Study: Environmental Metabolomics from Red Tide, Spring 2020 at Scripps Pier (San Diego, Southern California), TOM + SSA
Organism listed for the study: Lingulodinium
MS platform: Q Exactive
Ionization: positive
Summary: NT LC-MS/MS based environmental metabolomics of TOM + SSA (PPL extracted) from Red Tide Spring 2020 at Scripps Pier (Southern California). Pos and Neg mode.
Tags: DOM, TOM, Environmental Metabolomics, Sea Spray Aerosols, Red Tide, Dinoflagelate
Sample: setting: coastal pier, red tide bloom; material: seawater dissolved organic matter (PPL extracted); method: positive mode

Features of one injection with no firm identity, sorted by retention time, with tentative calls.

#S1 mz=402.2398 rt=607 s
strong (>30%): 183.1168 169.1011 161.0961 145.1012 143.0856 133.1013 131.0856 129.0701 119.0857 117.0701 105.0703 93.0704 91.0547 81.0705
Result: Tentative composition C21H37ClNO4+. Estimated probability 0.64.
Fragment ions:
- 81.0705 C6H9+
- 91.0547 C7H7+
- 93.0704 C7H9+
- 105.0703 C8H9+
- 117.0701 C9H9+
- 119.0857 C9H11+
- 129.0701 C10H9+
- 131.0856 C10H11+
- 133.1013 C10H13+
- 143.0856 C11H11+
- 145.1012 C11H13+
- 161.0961 C11H13O+
- 169.1011 C13H13+
- 183.1168 C14H15+

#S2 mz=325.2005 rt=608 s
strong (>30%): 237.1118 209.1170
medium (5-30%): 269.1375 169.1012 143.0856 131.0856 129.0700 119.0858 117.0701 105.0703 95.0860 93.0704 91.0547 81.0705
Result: Tentative composition C18H29O5+. Estimated probability 0.63.
Fragment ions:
- 81.0705 C6H9+
- 91.0547 C7H7+
- 93.0704 C7H9+
- 95.0860 C7H11+
- 105.0703 C8H9+
- 117.0701 C9H9+
- 119.0858 C9H11+
- 129.0700 C10H9+ (loss of C8H20O5)
- 131.0856 C10H11+ (loss of C8H18O5)
- 143.0856 C11H11+ (loss of C7H18O5)
- 169.1012 C13H13+ (loss of C5H16O5)
- 209.1170 C12H17O3+ (loss of C6H12O2)
- 237.1118 C13H17O4+ (loss of C5H12O)
Candidates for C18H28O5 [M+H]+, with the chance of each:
- CC1C=CC2=CCCC(O)C2C1CCC(O)CC(O)CC(=O)O, p=20%
- CC(=O)OCC12C(OC(C)=O)CCC(C)(C)C1CCCC21CO1, p=3%
- not listed, p=77%

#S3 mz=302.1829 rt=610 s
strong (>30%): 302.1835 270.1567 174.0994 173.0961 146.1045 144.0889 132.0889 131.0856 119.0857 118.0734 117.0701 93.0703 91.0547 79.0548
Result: Ion formula C19H25O3+; adduct and structure open. What was isolated is the M+1 isotope of that ion.

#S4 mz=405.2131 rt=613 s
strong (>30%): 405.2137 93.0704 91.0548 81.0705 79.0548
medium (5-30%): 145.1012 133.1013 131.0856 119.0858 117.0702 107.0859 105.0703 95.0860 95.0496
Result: Fragments with one fitting formula: 145.1012 C11H13+, 133.1013 C10H13+, 131.0856 C10H11+, 119.0858 C9H11+, 117.0702 C9H9+, 107.0859 C8H11+, 105.0703 C8H9+, 95.0860 C7H11+, 95.0496 C6H7O+, 93.0704 C7H9+, 91.0548 C7H7+, 81.0705 C6H9+, 79.0548 C6H7+. Tentative formulas, best first: C20H29N4O5+, score 0.32; C19H33O9+, score 0.23.

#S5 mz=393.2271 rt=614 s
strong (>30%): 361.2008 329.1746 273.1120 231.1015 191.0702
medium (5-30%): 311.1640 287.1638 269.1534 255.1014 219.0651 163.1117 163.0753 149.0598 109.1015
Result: Ion C22H33O6+, likely [M+H]+ of C22H32O6; structure open. Estimated probability 0.81.
Fragment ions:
- 109.1015 C8H13+
- 149.0598 C9H9O2+
- 163.0753 C10H11O2+
- 163.1117 C11H15O+
- 191.0702 C11H11O3+
- 219.0651 C12H11O4+ (loss of C10H22O2)
- 231.1015 C14H15O3+ (loss of C8H18O3)
- 287.1638 C18H23O3+ (loss of C4H10O3)
- 311.1640 C20H23O3+ (loss of C2H10O3)
- 329.1746 C20H25O4+ (loss of C2H8O2)
- 361.2008 C21H29O5+ (loss of CH4O)

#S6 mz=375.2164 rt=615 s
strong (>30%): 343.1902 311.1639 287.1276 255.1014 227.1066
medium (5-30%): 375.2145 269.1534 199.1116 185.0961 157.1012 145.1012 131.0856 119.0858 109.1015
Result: Ion C22H31O5+, likely [M+H]+ of C22H30O5; structure open. Estimated probability 0.85.
Fragment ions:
- 109.1015 C8H13+
- 119.0858 C9H11+
- 131.0856 C10H11+
- 145.1012 C11H13+
- 157.1012 C12H13+
- 185.0961 C13H13O+ (loss of C9H18O4)
- 199.1116 C14H15O+ (loss of C8H16O4)
- 227.1066 C15H15O2+ (loss of C7H16O3)
- 269.1534 C18H21O2+ (loss of C4H10O3)
- 287.1276 C17H19O4+ (loss of C5H12O)
- 311.1639 C20H23O3+ (loss of C2H8O2)
- 343.1902 C21H27O4+ (loss of CH4O)
- 375.2145 precursor

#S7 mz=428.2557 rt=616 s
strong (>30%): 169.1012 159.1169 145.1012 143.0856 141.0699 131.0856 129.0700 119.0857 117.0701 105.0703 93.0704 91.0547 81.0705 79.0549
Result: Tentative composition C23H39ClNO4+. This ion alone may not settle the call. Estimated probability 0.54.
Fragment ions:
- 79.0549 C6H7+
- 81.0705 C6H9+
- 91.0547 C7H7+
- 93.0704 C7H9+
- 105.0703 C8H9+
- 117.0701 C9H9+
- 119.0857 C9H11+
- 129.0700 C10H9+
- 131.0856 C10H11+
- 141.0699 C11H9+
- 143.0856 C11H11+
- 145.1012 C11H13+
- 159.1169 C12H15+
- 169.1012 C13H13+

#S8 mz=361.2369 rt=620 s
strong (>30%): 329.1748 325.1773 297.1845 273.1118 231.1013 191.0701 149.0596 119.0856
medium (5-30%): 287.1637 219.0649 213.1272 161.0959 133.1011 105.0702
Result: Ion formula C22H33O4+; adduct and structure open. Estimated probability 0.99.
Fragment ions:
- 105.0702 C8H9+
- 119.0856 C9H11+
- 133.1011 C10H13+
- 149.0596 C9H9O2+
- 161.0959 C11H13O+
- 191.0701 C11H11O3+ (loss of C11H22O)
- 213.1272 C15H17O+ (loss of C7H16O3)
- 219.0649 C12H11O4+ (loss of C10H22)
- 231.1013 C14H15O3+ (loss of C8H18O)
- 287.1637 C18H23O3+ (loss of C4H10O)
- 297.1845 C20H25O2+ (loss of C2H8O2)

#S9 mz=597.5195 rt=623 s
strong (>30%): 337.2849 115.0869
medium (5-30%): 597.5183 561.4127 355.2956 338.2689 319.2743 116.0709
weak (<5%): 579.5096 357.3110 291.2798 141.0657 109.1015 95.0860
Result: Ion C35H69N2O5+, likely [M+H]+ of C35H68N2O5; structure open. Likely class: Carboxylic acids and derivatives. Estimated probability 0.98.
Fragment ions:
- 115.0869 C5H11N2O+
- 116.0709 C5H10NO2+
- 319.2743 C20H35N2O+
- 337.2849 C20H37N2O2+
- 338.2689 C20H36NO3+
- 355.2956 C20H39N2O3+
- 597.5183 precursor
Candidates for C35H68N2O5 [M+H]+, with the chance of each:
- CCCCCCCCCCCCC(CC(=O)NC(CCCN)C(=O)O)OC(=O)CCCCCCCCCCCC(C)C (in silico), p=7%
- CC(C)CCCCCCCCCCCC(=O)OC(CCCCCCCCCC(C)C)CC(=O)NC(CCCN)C(=O)O (in silico), p=5%
- not listed, p=88%

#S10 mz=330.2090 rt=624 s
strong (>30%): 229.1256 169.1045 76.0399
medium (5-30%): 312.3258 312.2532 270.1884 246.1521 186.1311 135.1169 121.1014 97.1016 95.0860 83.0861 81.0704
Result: Ion C17H32NO3S+, likely [M+H]+ of C17H31NO3S; structure open. Estimated probability 0.89.
Fragment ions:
- 76.0399 C2H6NO2+
- 81.0704 C6H9+
- 83.0861 C6H11+
- 95.0860 C7H11+
- 97.1016 C7H13+
- 121.1014 C9H13+
- 135.1169 C10H15+ (loss of C7H17NO3S)
- 169.1045 C10H17S+ (loss of C7H15NO3)
- 186.1311 C10H20NS+ (loss of C7H12O3)
- 229.1256 C12H21O2S+ (loss of C5H11NO)
- 246.1521 C12H24NO2S+ (loss of C5H8O)
- 270.1884 C15H28NOS+ (loss of C2H4O2)

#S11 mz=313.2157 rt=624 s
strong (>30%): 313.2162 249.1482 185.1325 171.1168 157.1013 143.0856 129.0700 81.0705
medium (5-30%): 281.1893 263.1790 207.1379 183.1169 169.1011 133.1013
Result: Ion formula C21H29O2+; adduct and structure open. Estimated probability 1.00.
Fragment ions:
- 81.0705 C6H9+
- 129.0700 C10H9+ (loss of C11H20O2)
- 133.1013 C10H13+ (loss of C11H16O2)
- 143.0856 C11H11+ (loss of C10H18O2)
- 157.1013 C12H13+ (loss of C9H16O2)
- 169.1011 C13H13+ (loss of C8H16O2)
- 171.1168 C13H15+ (loss of C8H14O2)
- 183.1169 C14H15+ (loss of C7H14O2)
- 185.1325 C14H17+ (loss of C7H12O2)
- 207.1379 C13H19O2+ (loss of C8H10)
- 263.1790 C20H23+ (loss of CH6O2)
- 281.1893 C20H25O+ (loss of CH4O)
- 313.2162 precursor

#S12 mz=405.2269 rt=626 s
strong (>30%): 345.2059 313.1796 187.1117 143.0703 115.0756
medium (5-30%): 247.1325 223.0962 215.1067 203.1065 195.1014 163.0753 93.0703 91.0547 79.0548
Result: Ion C23H33O6+, likely [M+H]+ of C23H32O6; structure open. Estimated probability 0.85.
Fragment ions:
- 79.0548 C6H7+
- 91.0547 C7H7+
- 93.0703 C7H9+
- 115.0756 C6H11O2+
- 143.0703 C7H11O3+
- 163.0753 C10H11O2+
- 187.1117 C13H15O+
- 195.1014 C11H15O3+
- 203.1065 C13H15O2+
- 215.1067 C14H15O2+ (loss of C9H18O4)
- 223.0962 C12H15O4+ (loss of C11H18O2)
- 247.1325 C15H19O3+ (loss of C8H14O3)
- 313.1796 C20H25O3+ (loss of C3H8O3)
- 345.2059 C21H29O4+ (loss of C2H4O2)

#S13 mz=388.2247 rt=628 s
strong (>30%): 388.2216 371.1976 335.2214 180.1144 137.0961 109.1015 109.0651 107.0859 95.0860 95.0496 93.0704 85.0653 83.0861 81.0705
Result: Losses from the precursor: NH3 to 371.1976. Fragments with one fitting formula: 137.0961 C9H13O+, 109.1015 C8H13+, 109.0651 C7H9O+, 107.0859 C8H11+, 95.0860 C7H11+, 95.0496 C6H7O+, 93.0704 C7H9+, 85.0653 C5H9O+, 83.0861 C6H11+, 81.0705 C6H9+. Tentative formulas, best first: C19H35NO5P+, score 0.11.

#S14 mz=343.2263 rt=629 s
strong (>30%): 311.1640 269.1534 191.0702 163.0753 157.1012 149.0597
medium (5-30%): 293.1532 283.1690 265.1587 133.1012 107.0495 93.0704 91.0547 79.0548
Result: Ion formula C22H31O3+; adduct and structure open. Estimated probability 1.00.
Fragment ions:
- 79.0548 C6H7+
- 91.0547 C7H7+
- 93.0704 C7H9+
- 107.0495 C7H7O+
- 133.1012 C10H13+
- 149.0597 C9H9O2+ (loss of C13H22O)
- 157.1012 C12H13+ (loss of C10H18O3)
- 163.0753 C10H11O2+ (loss of C12H20O)
- 191.0702 C11H11O3+ (loss of C11H20)
- 265.1587 C19H21O+ (loss of C3H10O2)
- 269.1534 C18H21O2+ (loss of C4H10O)
- 283.1690 C19H23O2+ (loss of C3H8O)

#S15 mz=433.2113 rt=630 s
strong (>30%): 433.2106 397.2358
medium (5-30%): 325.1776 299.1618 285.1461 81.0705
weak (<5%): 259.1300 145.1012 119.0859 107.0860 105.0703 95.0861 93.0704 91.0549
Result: Ion C23H35ClNaO4+, likely [M+Na]+ of C23H35ClO4; structure open. Estimated probability 0.78.
Fragment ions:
- 81.0705 C6H9+
- 93.0704 C7H9+
- 105.0703 C8H9+
- 107.0860 C8H11+
- 285.1461 C16H22NaO3+ (loss of C7H13ClO)
- 299.1618 C17H24NaO3+ (loss of C6H11ClO)
- 325.1776 C19H26NaO3+ (loss of C4H9ClO)
- 397.2358 C23H34NaO4+ (loss of HCl)
- 433.2106 precursor

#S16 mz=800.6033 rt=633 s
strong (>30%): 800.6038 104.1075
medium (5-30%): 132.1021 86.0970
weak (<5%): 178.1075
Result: Tentative composition C48H82NO8+.
Fragment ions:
- 86.0970 C5H12N+
- 104.1075 C5H14NO+
- 132.1021 C6H14NO2+
- 800.6038 precursor

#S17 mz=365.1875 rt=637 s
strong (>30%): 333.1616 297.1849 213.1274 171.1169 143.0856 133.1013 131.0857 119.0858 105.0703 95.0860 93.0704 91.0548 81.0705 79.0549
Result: Losses from the precursor: CH4O to 333.1616. Tentative formulas, best first: C20H30O4P+, score 0.84; C21H30ClO3+, score 0.10. If right, neutral C20H29O4P, [M+H]+. Assuming C20H30O4P+: fragments: 333.1616 C19H26O3P+, 213.1274 C15H17O+, 171.1169 C13H15+, 143.0856 C11H11+, 133.1013 C10H13+, 131.0857 C10H11+, 119.0858 C9H11+, 105.0703 C8H9+, 95.0860 C7H11+, 93.0704 C7H9+, 91.0548 C7H7+, 81.0705 C6H9+, 79.0549 C6H7+.

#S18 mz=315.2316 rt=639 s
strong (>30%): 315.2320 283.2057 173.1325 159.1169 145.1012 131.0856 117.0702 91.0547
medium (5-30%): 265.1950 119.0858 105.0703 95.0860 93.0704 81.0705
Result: A weak lead: FA 20:5;O methyl ester, C21H32O3, [M+H-H2O]+. Estimated probability 0.84.
Fragment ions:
- 81.0705 C6H9+
- 91.0547 C7H7+
- 93.0704 C7H9+
- 95.0860 C7H11+
- 105.0703 C8H9+
- 117.0702 C9H9+ (loss of C12H22O2)
- 119.0858 C9H11+ (loss of C12H20O2)
- 131.0856 C10H11+ (loss of C11H20O2)
- 145.1012 C11H13+ (loss of C10H18O2)
- 159.1169 C12H15+ (loss of C9H16O2)
- 173.1325 C13H17+ (loss of C8H14O2)
- 265.1950 C20H25+ (loss of CH6O2)
- 283.2057 C20H27O+ (loss of CH4O)
- 315.2320 precursor

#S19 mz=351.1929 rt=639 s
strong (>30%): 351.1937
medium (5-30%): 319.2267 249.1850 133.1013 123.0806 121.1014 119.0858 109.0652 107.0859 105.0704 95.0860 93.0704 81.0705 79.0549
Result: Tentative composition C21H28NaO3+. Estimated probability 0.69.
Fragment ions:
- 79.0549 C6H7+
- 81.0705 C6H9+
- 93.0704 C7H9+
- 95.0860 C7H11+
- 105.0704 C8H9+
- 107.0859 C8H11+
- 109.0652 C7H9O+
- 119.0858 C9H11+
- 121.1014 C9H13+
- 123.0806 C8H11O+
- 133.1013 C10H13+
- 249.1850 C16H25O2+ (loss of C5H3NaO)
- 351.1937 precursor
Candidates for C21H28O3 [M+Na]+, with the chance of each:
- Segesterone, C=C1CC2C3CCC4=CC(=O)CCC4C3CCC2(C)C1(O)C(C)=O, p=10%
- 11-Ketoprogesterone, CC(=O)C1CCC2C3CCC4=CC(=O)CCC4(C)C3C(=O)CC12C, p=4%
- not listed, p=86%

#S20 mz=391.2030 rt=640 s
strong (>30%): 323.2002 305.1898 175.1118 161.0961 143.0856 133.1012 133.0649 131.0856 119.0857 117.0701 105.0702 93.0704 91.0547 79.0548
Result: Tentative formulas, best first: C22H32O4P+, score 0.88; C24H27N2O3+, score 0.09. Assuming C22H32O4P+: assigned ions: 305.1898 C22H25O+, 175.1118 C12H15O+, 161.0961 C11H13O+, 143.0856 C11H11+, 133.1012 C10H13+, 133.0649 C9H9O+, 131.0856 C10H11+, 119.0857 C9H11+, 117.0701 C9H9+, 105.0702 C8H9+, 93.0704 C7H9+, 91.0547 C7H7+, 79.0548 C6H7+.

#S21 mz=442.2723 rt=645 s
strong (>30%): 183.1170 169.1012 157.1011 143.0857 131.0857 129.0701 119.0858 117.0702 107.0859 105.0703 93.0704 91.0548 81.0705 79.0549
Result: Fragments with one fitting formula: 169.1012 C13H13+, 157.1011 C12H13+, 143.0857 C11H11+, 131.0857 C10H11+, 129.0701 C10H9+, 119.0858 C9H11+, 117.0702 C9H9+, 107.0859 C8H11+, 105.0703 C8H9+, 93.0704 C7H9+, 91.0548 C7H7+, 81.0705 C6H9+, 79.0549 C6H7+. Tentative formulas, best first: C23H41NO5P+, score 0.38; C30H36NO2+, score 0.17.

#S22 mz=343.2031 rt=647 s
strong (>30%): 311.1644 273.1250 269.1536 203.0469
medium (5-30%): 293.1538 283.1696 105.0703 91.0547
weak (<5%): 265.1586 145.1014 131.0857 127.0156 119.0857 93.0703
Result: Fragments with one fitting formula: 105.0703 C8H9+, 91.0547 C7H7+.

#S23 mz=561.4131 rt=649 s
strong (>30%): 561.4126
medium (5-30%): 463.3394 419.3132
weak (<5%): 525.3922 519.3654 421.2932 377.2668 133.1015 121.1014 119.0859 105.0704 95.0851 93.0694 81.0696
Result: Tentative composition C32H58NaO6+. Estimated probability 0.53.
Fragment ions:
- 377.2668 C21H38NaO4+ (loss of C11H20O2)
- 419.3132 C24H44NaO4+ (loss of C8H14O2)
- 421.2932 C23H42NaO5+ (loss of C9H16O)
- 463.3394 C26H48NaO5+ (loss of C6H10O)
- 519.3654 C29H52NaO6+ (loss of C3H6)
- 561.4126 precursor

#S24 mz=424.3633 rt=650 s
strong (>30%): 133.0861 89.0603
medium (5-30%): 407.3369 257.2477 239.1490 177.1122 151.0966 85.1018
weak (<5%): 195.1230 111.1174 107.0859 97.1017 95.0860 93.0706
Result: Likely Laureth-5, CCCCCCCCCCCCOCCOCCOCCOCCOCCO or a close isomer (C22H46O6, [M+NH4]+). Likely class: Organooxygen compounds. Estimated probability 0.81.
Fragment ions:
- 85.1018 C6H13+
- 97.1017 C7H13+
- 151.0966 C6H15O4+
- 239.1490 C10H23O6+ (loss of C12H27N)
- 407.3369 C22H47O6+ (loss of NH3)
Candidates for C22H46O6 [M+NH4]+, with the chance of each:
- Laureth-5, CCCCCCCCCCCCOCCOCCOCCOCCOCCO, p=81%
- not listed, p=19%

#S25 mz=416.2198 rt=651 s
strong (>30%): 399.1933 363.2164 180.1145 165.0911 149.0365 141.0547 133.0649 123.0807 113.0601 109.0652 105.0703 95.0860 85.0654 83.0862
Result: Losses from the precursor: NH3 to 399.1933. Tentative formulas, best first: C20H35NO6P+, score 0.80. Assuming C20H35NO6P+: fragments: 399.1933 C20H32O6P+, 165.0911 C10H13O2+, 149.0365 C5H10O3P+, 141.0547 C7H9O3+, 133.0649 C9H9O+, 123.0807 C8H11O+, 113.0601 C6H9O2+, 109.0652 C7H9O+, 105.0703 C8H9+, 95.0860 C7H11+, 85.0654 C5H9O+, 83.0862 C6H11+.

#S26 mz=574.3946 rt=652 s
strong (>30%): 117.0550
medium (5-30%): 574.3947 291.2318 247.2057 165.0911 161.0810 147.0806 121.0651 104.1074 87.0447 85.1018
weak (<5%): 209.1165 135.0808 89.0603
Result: [M+NH4]+ of C30H52O9; a weak lead is CCCCCCCCCc1ccc(OCCOCCOCCOCCOCCOCCOCC(=O)OC)cc1 or something close to it. Likely class: Phenol ethers. Estimated probability 0.52.
Fragment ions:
- 85.1018 C6H13+
- 87.0447 C4H7O2+
- 89.0603 C4H9O2+
- 117.0550 C5H9O3+
- 121.0651 C8H9O+
- 147.0806 C10H11O+
- 161.0810 C7H13O4+
- 165.0911 C10H13O2+
- 247.2057 C17H27O+
- 291.2318 C19H31O2+
- 574.3947 precursor
Candidates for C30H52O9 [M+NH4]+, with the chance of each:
- CCCCCCCCCc1ccc(OCCOCCOCCOCCOCCOCCOCC(=O)OC)cc1, p=41%
- CCCCCCCCCc1ccc(OCCOCCOCCOCCOCCOCCOCCC(=O)O)cc1, p=19%
- not listed, p=40%

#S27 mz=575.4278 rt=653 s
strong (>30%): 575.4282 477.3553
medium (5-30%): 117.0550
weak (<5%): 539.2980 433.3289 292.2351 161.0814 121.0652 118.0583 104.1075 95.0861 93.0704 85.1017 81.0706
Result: Fragments with one fitting formula: 161.0814 C7H13O4+, 121.0652 C8H9O+, 117.0550 C5H9O3+, 104.1075 C5H14NO+, 95.0861 C7H11+, 93.0704 C7H9+, 85.1017 C6H13+.

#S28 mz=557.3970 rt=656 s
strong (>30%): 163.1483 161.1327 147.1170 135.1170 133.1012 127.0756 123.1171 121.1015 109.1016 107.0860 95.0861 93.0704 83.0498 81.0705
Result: Fragments with one fitting formula: 163.1483 C12H19+, 161.1327 C12H17+, 147.1170 C11H15+, 135.1170 C10H15+, 133.1012 C10H13+, 127.0756 C7H11O2+, 123.1171 C9H15+, 121.1015 C9H13+, 109.1016 C8H13+, 107.0860 C8H11+, 95.0861 C7H11+, 93.0704 C7H9+, 83.0498 C5H7O+, 81.0705 C6H9+. Tentative formulas, best first: C31H58O6P+, score 0.43; C38H53O3+, score 0.18.

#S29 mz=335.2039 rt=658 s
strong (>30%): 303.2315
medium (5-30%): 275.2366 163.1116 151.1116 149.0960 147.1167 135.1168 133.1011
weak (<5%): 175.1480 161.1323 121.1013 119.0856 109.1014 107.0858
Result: Fragments with one fitting formula: 163.1116 C11H15O+, 151.1116 C10H15O+, 149.0960 C10H13O+, 147.1167 C11H15+, 135.1168 C10H15+, 133.1011 C10H13+. Tentative formulas, best first: C20H31O2S+, score 0.48.
